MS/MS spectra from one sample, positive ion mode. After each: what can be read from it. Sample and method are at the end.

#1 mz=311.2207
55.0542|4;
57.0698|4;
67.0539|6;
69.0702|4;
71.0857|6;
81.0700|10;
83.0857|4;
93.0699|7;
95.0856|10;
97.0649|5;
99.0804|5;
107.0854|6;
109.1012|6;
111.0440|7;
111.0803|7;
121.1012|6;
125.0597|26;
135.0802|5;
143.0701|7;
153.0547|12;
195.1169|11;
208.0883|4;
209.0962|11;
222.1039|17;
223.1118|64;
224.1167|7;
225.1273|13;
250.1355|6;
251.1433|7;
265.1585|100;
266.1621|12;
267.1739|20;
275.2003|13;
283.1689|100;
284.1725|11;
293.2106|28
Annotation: Precursor loses H2O to 293.2106, 2 H2O to 275.2003. Best ion formula, uncertain: C18H31O4+. Much of the strong signal is not assigned to this ion. Retention time: 6.3 min.

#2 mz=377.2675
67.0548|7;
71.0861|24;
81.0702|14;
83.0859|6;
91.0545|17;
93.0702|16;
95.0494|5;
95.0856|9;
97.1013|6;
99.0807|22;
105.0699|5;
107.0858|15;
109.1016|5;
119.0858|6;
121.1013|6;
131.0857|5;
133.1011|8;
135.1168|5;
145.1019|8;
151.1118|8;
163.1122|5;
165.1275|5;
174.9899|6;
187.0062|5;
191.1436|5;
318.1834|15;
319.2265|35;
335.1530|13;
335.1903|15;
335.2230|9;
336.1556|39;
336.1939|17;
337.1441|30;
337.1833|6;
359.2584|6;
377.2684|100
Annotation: Precursor loses H2O to 359.2584. Best ion formula, uncertain: C23H37O4+. Another ion of the same compound would help confirm this. Retention time: 6.4 min.

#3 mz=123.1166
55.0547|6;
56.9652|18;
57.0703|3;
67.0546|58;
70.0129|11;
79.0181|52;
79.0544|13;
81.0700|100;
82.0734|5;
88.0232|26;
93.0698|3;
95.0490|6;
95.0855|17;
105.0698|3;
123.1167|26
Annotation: Precursor loses C2H4 to 95.0855, C3H6 to 81.0700, C4H8 to 67.0546. Best ion formula, uncertain: C9H15+. Retention time: 6.4 min.

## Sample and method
Mass spectrometer: Q Exactive
Preparation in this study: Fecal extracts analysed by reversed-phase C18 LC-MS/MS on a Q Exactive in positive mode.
Run type: medium control
Title: ONR Primary - Rat - fecal
Tags: ONR, Stool, metabolomics, sleep, GNPS
